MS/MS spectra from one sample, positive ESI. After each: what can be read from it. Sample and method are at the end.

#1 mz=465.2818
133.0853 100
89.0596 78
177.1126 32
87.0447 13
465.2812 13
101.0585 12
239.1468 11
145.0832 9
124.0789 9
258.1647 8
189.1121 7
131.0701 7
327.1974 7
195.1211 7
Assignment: Small ions: 131.0701 C6H11O3+, 89.0596 C4H9O2+, 87.0447 C4H7O2+. Possible markers: 89.0596 (polyethylene glycol unit). No confident formula. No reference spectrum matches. Observed at 3.5 min.

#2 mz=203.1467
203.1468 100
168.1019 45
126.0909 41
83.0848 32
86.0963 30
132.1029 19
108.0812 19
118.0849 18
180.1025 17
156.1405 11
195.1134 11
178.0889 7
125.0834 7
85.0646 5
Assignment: Tentative composition C10H20NO3+. What was isolated is the M+1 isotope of that ion. Estimated probability 0.81. Observed at 3.5 min.

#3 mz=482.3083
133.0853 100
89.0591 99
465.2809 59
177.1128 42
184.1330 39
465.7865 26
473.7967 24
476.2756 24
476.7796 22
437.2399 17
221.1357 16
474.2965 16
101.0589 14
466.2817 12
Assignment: Losses from the precursor: NH3 to 465.2809. Small ions: 89.0591 C4H9O2+. Possible markers: 89.0591 (polyethylene glycol unit). No confident formula. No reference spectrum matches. Observed at 3.5 min.

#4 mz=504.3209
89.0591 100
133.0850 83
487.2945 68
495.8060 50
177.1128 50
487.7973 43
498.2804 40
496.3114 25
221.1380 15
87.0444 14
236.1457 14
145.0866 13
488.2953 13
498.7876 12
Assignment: Losses from the precursor: NH3 to 487.2945. Small ions: 89.0591 C4H9O2+, 87.0444 C4H7O2+. Possible markers: 89.0591 (polyethylene glycol unit). No confident formula. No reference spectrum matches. Observed at 3.5 min.

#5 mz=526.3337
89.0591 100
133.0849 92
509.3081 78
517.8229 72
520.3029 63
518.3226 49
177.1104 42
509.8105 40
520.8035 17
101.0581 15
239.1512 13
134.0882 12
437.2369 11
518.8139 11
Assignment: Losses from the precursor: NH3 to 509.3081. Small ions: 89.0591 C4H9O2+. Possible markers: 89.0591 (polyethylene glycol unit). No confident formula. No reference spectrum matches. Observed at 3.5 min.

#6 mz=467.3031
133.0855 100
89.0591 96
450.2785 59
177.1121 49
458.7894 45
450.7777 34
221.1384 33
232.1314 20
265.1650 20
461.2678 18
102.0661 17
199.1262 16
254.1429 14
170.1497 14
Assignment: Small ions: 89.0591 C4H9O2+. Possible markers: 89.0591 (polyethylene glycol unit). No confident formula. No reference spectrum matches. Observed at 3.6 min.

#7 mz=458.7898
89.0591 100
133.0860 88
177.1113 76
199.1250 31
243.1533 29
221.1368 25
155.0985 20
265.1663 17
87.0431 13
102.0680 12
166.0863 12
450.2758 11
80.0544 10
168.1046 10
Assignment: Small ions: 133.0860 C6H13O3+, 89.0591 C4H9O2+, 87.0431 C4H7O2+. Possible markers: 133.0860 (polyethylene glycol unit), 89.0591 (polyethylene glycol unit). No confident formula. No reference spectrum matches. Observed at 3.6 min.

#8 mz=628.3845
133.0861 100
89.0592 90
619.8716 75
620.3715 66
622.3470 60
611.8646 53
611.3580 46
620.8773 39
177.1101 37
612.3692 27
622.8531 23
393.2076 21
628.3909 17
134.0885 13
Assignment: Tentative composition C36H54NO8+. Another ion of the same compound would help confirm this. Much of the strong signal is not assigned to this ion. Observed at 3.6 min.

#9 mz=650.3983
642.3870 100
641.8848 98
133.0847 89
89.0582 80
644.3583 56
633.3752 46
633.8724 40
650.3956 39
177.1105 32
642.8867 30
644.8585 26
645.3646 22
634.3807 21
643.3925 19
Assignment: Tentative composition C28H60NO15+. This scan alone may not settle the call. Much of the strong signal is not assigned to this ion. Observed at 3.6 min.

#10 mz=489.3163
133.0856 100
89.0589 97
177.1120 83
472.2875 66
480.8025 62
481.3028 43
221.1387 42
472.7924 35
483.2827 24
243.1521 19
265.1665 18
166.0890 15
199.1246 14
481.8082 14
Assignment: Losses from the precursor: NH3 to 472.2875. Small ions: 89.0589 C4H9O2+. Possible markers: 89.0589 (polyethylene glycol unit). No confident formula. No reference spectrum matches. Observed at 3.6 min.

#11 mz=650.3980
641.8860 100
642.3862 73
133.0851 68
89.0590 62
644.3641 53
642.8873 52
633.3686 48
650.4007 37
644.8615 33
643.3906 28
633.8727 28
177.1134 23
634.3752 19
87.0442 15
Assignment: Ion formula C28H60NO15+; adduct and structure open. This scan alone may not settle the call. Much of the strong signal is not assigned to this ion. Observed at 3.6 min.

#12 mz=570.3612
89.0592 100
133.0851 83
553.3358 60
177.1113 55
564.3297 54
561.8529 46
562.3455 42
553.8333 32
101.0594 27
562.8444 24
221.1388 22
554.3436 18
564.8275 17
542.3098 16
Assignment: Losses from the precursor: NH3 to 553.3358. Small ions: 89.0592 C4H9O2+. Possible markers: 89.0592 (polyethylene glycol unit). Candidate ion formulas, none certain: C30H52NO9+ (51% of fragment height). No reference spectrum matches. Observed at 3.6 min.

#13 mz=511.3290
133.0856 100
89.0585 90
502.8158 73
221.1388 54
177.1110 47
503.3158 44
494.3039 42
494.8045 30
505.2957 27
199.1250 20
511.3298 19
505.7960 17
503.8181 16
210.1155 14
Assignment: Tentative composition C28H47O8+. This scan alone may not settle the call. Observed at 3.6 min.

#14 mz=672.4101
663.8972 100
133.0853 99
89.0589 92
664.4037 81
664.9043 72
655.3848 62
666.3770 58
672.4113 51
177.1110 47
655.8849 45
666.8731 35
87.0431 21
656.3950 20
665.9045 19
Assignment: Losses from the precursor: NH3 to 655.3848. Small ions: 89.0589 C4H9O2+, 87.0431 C4H7O2+. Possible markers: 89.0589 (polyethylene glycol unit). No confident formula. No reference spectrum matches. Observed at 3.6 min.

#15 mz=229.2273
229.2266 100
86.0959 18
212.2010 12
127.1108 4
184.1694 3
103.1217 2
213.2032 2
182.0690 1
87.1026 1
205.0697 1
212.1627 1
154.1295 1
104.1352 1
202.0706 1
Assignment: Likely formula C13H28N2O ([M+H]+, ion C13H29N2O+). This scan alone may not settle the call. Estimated probability 0.91. Observed at 3.6 min.
Peak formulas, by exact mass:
- 86.0959 = C5H12N+
- 103.1217 = C5H15N2+
- 127.1108 = C8H15O+
- 184.1694 = C11H22NO+ (loss of C2H7N)
- 212.2010 = C13H26NO+ (loss of NH3)
- 229.2266 = precursor

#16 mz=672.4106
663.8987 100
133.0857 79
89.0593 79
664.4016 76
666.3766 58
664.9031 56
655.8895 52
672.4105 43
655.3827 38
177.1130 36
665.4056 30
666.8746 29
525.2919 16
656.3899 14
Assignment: Losses from the precursor: NH3 to 655.3827. Small ions: 133.0857 C6H13O3+, 89.0593 C4H9O2+. Possible markers: 133.0857 (polyethylene glycol unit), 89.0593 (polyethylene glycol unit). No confident formula. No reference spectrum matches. Observed at 3.6 min.

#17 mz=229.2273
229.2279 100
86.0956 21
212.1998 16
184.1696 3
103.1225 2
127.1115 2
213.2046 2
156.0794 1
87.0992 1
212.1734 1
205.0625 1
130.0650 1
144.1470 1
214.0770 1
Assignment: Likely formula C13H28N2O ([M+H]+, ion C13H29N2O+). This scan alone may not settle the call. Estimated probability 0.91. Observed at 3.7 min.
Peak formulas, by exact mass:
- 86.0956 = C5H12N+
- 103.1225 = C5H15N2+
- 127.1115 = C8H15O+
- 184.1696 = C11H22NO+ (loss of C2H7N)
- 212.1998 = C13H26NO+ (loss of NH3)
- 229.2279 = precursor

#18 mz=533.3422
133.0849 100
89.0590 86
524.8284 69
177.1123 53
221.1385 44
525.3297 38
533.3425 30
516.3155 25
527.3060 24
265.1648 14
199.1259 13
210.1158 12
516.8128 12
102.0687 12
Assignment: Losses from the precursor: NH3 to 516.3155. Small ions: 89.0590 C4H9O2+. Possible markers: 89.0590 (polyethylene glycol unit). No confident formula. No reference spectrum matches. Observed at 3.7 min.

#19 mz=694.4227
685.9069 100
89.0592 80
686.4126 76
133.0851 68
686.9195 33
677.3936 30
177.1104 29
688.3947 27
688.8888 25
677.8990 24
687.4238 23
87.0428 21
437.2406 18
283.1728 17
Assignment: Tentative composition C30H64NO16+. This scan alone may not settle the call. Observed at 3.7 min.

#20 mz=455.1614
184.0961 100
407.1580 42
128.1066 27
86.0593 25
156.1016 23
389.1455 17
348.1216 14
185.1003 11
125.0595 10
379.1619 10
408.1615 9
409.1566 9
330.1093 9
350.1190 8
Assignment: Losses from the precursor: CH4S to 407.1580. Small ions: 156.1016 C8H14NO2+, 125.0595 C7H9O2+, 86.0593 C4H8NO+. No confident formula. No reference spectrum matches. Observed at 3.7 min.

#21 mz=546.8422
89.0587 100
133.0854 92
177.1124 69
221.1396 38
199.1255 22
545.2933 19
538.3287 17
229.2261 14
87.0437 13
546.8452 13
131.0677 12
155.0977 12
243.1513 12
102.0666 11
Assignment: Small ions: 89.0587 C4H9O2+, 87.0437 C4H7O2+. Possible markers: 89.0587 (polyethylene glycol unit). No confident formula. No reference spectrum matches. Observed at 3.7 min.

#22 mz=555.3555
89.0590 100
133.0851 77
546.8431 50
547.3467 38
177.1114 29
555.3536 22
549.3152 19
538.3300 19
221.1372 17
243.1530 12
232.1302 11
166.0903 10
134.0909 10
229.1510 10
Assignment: Losses from the precursor: NH3 to 538.3300. Small ions: 89.0590 C4H9O2+. Possible markers: 89.0590 (polyethylene glycol unit). No confident formula. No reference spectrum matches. Observed at 3.7 min.

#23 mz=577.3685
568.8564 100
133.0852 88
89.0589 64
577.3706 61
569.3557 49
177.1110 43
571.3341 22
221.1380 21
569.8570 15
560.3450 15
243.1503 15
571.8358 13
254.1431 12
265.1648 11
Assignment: Small ions: 89.0589 C4H9O2+. Possible markers: 89.0589 (polyethylene glycol unit). No confident formula. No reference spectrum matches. Observed at 3.7 min.

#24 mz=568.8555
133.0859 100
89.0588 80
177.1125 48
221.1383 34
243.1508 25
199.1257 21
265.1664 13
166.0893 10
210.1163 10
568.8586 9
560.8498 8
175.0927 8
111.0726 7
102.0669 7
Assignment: Small ions: 133.0859 C6H13O3+, 89.0588 C4H9O2+. Possible markers: 133.0859 (polyethylene glycol unit), 89.0588 (polyethylene glycol unit). No confident formula. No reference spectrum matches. Observed at 3.7 min.

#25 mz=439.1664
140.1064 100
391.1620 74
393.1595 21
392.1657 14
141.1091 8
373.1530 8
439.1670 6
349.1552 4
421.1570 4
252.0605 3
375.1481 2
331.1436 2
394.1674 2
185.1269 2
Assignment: Losses from the precursor: CH2O2 to 393.1595, CH4S to 391.1620. Candidate ion formulas, none certain: C24H24FN2O5+ (84% of fragment height). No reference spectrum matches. Observed at 3.7 min.

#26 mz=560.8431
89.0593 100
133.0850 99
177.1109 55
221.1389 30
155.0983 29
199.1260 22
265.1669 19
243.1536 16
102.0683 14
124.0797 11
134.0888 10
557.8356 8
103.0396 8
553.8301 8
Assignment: Small ions: 103.0396 C4H7O3+, 89.0593 C4H9O2+. Possible markers: 89.0593 (polyethylene glycol unit). No confident formula. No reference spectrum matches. Observed at 3.7 min.

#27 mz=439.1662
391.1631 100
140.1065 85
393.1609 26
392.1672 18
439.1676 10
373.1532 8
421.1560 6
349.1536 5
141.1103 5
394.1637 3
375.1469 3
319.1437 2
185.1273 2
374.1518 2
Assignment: Losses from the precursor: CH2O2 to 393.1609, CH4S to 391.1631. Candidate ion formulas, none certain: C17H32N2O7PS+ (90% of fragment height). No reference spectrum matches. Observed at 3.7 min.

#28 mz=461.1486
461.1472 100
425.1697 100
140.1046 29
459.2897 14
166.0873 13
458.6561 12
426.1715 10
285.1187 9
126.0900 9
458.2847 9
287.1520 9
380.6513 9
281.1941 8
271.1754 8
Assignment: Likely formula C18H31ClN2O6S ([M+Na]+, ion C18H31ClN2NaO6S+). Class: Carboxylic acids and derivatives. This scan alone may not settle the call. Estimated probability 0.73. Observed at 3.7 min.
Peak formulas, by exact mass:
- 126.0900 = C7H12NO+
- 140.1046 = C6H15NNaO+
- 425.1697 = C18H30N2NaO6S+ (loss of HCl)
- 461.1472 = precursor

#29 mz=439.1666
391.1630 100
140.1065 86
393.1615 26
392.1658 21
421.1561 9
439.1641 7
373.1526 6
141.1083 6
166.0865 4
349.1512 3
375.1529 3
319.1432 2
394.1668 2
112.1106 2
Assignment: Losses from the precursor: CH2O2 to 393.1615, CH4S to 391.1630. No confident formula. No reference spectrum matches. Observed at 3.8 min.

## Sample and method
Species: Homo sapiens
Mass spectrometer: maXis
Study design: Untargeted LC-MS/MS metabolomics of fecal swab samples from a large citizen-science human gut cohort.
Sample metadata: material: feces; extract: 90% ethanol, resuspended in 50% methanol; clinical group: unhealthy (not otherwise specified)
Title: AmericanGut3K dataset
